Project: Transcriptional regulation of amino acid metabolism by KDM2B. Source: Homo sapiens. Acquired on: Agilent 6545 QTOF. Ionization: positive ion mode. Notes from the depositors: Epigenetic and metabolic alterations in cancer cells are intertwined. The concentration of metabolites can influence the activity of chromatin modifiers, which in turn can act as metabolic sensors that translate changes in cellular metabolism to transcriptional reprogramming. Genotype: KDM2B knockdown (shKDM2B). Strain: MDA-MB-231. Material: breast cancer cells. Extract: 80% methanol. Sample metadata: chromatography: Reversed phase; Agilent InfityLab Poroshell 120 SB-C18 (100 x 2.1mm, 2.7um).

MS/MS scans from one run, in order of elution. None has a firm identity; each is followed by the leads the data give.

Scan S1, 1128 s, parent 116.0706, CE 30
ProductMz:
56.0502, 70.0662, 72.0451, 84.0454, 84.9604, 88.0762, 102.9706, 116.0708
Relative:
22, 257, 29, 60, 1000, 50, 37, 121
C5H10NO2+; most likely C5H9NO2 as [M+H]+. No structure assigned. Some main peaks are unassigned, so the spectrum may be mixed.

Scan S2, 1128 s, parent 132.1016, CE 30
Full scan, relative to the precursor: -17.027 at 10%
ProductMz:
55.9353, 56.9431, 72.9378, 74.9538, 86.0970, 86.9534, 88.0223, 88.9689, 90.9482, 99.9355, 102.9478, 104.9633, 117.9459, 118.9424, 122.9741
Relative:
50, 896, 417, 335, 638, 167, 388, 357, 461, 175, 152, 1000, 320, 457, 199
The ion is C6H14NO2+. Some main peaks are unassigned, so the spectrum may be mixed.

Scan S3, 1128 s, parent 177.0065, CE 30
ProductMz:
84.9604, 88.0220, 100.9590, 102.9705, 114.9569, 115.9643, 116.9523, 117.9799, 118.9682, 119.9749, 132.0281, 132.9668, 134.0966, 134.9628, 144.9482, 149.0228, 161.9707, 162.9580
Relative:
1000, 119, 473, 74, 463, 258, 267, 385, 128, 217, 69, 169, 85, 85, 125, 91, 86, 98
Likely inorganic or metal-containing ion.

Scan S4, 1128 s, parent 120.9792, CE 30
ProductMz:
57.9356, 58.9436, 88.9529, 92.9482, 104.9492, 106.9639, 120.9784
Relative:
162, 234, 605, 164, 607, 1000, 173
Likely inorganic or metal-containing ion.

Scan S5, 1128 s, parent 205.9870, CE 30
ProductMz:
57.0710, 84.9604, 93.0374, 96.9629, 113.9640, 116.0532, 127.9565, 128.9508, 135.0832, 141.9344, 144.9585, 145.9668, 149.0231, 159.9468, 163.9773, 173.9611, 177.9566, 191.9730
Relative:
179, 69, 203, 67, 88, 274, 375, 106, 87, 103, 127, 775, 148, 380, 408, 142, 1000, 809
Likely inorganic or metal-containing ion.

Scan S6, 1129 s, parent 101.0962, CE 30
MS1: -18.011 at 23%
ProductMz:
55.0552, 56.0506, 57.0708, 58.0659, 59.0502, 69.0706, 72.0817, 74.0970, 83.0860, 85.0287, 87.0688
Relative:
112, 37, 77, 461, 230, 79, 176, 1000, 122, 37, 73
Best ion formula, uncertain: C6H13O+. The call may need more than this one scan. Some main peaks are unassigned, so the spectrum may be mixed.

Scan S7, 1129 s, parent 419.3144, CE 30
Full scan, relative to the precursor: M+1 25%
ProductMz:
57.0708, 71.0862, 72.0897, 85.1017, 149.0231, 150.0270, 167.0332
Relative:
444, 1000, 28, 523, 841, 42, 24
Low-mass fragments fit 85.1017 C6H13+, 71.0862 C5H11+. Formula: undetermined. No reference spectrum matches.

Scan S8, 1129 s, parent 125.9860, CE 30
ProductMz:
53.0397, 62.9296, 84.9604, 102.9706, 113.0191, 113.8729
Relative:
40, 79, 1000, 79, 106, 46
Likely inorganic or metal-containing ion.

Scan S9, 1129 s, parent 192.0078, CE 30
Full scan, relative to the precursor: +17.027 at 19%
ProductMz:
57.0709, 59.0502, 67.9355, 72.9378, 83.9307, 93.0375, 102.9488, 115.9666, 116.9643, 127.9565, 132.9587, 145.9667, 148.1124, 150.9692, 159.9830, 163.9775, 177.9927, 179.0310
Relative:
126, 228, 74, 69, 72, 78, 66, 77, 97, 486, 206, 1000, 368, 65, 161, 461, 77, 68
Likely inorganic or metal-containing ion.

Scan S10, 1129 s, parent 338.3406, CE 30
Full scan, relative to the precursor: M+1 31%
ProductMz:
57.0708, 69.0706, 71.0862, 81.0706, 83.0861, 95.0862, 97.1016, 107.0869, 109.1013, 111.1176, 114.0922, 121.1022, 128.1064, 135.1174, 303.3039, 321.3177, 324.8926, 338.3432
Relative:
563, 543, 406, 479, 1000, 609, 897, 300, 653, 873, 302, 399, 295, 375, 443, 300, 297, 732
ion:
C4H9+, C5H9+, C5H11+, C6H9+, C6H11+, C7H11+, C7H13+, C8H11+, C8H13+, C8H15+, C6H12NO+, C9H13+, -, C10H15+, -, -, -, precursor
C22H44NO+; most likely C22H43NO as [M+H]+. No structure assigned. Class: Fatty Acyls.

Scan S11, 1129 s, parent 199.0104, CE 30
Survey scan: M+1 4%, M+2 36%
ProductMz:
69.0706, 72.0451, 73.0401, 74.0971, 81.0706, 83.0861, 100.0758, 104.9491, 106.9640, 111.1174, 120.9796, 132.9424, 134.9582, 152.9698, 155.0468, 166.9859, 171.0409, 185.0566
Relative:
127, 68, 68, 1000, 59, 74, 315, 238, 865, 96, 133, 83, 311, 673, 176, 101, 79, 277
Reads as nickel adduct ion (NiC4H13O5+).

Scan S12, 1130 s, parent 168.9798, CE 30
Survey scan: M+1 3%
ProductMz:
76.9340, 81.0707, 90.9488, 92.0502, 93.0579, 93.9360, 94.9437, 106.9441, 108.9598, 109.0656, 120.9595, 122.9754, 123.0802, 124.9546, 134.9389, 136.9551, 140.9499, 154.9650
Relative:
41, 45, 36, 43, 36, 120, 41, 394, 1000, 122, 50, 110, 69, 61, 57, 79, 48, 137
Likely inorganic or metal-containing ion.

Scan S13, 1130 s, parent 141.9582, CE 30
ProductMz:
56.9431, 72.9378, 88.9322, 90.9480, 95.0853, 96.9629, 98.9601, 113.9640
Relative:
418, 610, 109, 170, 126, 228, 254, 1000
Likely inorganic or metal-containing ion.

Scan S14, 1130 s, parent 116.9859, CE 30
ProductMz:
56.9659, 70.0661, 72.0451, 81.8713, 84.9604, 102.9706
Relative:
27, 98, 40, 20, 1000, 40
Likely inorganic or metal-containing ion. A better scan would help confirm this.

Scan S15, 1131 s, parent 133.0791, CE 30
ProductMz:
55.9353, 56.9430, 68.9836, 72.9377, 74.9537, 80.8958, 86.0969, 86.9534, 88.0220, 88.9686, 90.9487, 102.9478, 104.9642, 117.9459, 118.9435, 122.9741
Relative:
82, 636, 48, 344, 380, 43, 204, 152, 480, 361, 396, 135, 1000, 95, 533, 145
Likely inorganic or metal-containing ion.
